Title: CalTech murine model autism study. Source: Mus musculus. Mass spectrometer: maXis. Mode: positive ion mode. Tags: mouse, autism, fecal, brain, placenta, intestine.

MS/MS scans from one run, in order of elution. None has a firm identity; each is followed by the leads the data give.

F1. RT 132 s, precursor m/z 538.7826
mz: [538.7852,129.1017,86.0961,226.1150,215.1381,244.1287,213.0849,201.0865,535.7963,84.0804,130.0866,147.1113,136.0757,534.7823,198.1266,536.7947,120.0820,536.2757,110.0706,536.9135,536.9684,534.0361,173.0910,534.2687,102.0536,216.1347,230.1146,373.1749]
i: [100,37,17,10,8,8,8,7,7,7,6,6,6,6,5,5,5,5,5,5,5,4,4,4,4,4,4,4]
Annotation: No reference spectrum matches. Formula: undetermined. By mass alone: 147.1113 C6H15N2O2+, 102.0536 C4H8NO2+, 86.0961 C5H12N+, 84.0804 C5H10N+. Possible markers: 86.0961 (leucine or isoleucine immonium), 84.0804 (lysine or pipecolate immonium).

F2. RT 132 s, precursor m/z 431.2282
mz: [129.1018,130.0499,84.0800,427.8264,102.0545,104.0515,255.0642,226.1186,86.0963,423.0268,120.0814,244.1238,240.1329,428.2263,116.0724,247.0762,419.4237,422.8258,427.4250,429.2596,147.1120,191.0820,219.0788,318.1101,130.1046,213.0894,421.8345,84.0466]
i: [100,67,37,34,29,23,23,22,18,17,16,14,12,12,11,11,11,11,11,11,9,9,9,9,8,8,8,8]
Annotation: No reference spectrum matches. Formula: undetermined. By mass alone: 147.1120 C6H15N2O2+, 130.0499 C5H8NO3+, 120.0814 C8H10N+, 102.0545 C4H8NO2+, 86.0963 C5H12N+, 84.0800 C5H10N+. Possible markers: 120.0814 (phenylalanine immonium), 86.0963 (leucine or isoleucine immonium), 84.0800 (lysine or pipecolate immonium).

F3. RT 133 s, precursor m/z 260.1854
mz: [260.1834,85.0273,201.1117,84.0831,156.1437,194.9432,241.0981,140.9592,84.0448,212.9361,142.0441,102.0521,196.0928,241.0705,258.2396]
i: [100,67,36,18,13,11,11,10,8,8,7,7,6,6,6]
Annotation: Ion formula probably C13H26NO4+. (p = 0.88).
Peaks: 260.1834 precursor; 201.1117 C10H17O4+ loss of C3H9N; 85.0273 C4H5O2+; 84.0448 C4H6NO+

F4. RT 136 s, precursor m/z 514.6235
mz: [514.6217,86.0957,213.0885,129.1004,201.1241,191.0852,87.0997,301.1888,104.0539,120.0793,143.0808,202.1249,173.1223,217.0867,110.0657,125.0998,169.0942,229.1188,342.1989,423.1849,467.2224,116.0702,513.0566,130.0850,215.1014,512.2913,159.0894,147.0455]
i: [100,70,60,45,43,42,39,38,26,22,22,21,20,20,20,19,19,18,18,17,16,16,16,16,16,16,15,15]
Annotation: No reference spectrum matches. Formula: undetermined. By mass alone: 116.0702 C5H10NO2+, 86.0957 C5H12N+. Possible markers: 86.0957 (leucine or isoleucine immonium).

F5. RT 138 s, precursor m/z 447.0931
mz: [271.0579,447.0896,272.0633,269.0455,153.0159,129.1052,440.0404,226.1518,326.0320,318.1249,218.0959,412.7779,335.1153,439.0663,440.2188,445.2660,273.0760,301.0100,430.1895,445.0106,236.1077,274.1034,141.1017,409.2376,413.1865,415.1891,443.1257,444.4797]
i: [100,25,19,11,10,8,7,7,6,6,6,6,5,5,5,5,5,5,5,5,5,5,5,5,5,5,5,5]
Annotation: Ion C21H19O11+, likely [M+H]+ of C21H18O11; structure open. (p = 0.74).
Peaks: 447.0896 precursor; 273.0760 C15H13O5+; 271.0579 C15H11O5+; 269.0455 C15H9O5+

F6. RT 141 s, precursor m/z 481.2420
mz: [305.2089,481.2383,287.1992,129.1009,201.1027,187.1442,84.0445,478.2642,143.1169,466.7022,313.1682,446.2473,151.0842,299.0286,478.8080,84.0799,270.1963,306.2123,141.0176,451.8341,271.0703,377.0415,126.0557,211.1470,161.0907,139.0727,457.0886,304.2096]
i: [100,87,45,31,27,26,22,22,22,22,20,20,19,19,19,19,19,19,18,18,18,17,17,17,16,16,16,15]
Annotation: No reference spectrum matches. Formula: undetermined. Neutral losses: C6H8O6 to 305.2089. By mass alone: 161.0907 C6H13N2O3+, 126.0557 C6H8NO2+, 84.0799 C5H10N+, 84.0445 C4H6NO+. Possible markers: 84.0799 (lysine or pipecolate immonium), 84.0445 (glutamate or glutamine fragment).

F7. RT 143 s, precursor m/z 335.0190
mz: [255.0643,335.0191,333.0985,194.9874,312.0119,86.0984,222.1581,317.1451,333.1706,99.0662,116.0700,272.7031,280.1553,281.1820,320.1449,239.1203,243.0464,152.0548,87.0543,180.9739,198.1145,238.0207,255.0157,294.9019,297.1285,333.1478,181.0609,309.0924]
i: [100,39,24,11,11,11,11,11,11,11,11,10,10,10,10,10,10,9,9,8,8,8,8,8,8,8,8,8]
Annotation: Ion formula probably C15H11O7S+. This scan alone may not settle the call.

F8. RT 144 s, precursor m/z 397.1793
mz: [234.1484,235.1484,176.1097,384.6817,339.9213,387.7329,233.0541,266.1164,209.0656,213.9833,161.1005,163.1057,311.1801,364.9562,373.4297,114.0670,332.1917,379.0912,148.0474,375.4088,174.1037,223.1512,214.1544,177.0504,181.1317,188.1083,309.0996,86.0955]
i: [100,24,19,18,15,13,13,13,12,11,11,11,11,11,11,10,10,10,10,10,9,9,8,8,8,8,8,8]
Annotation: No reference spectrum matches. Formula: undetermined. Neutral losses: C3H2O3 to 311.1801. By mass alone: 86.0955 C5H12N+.
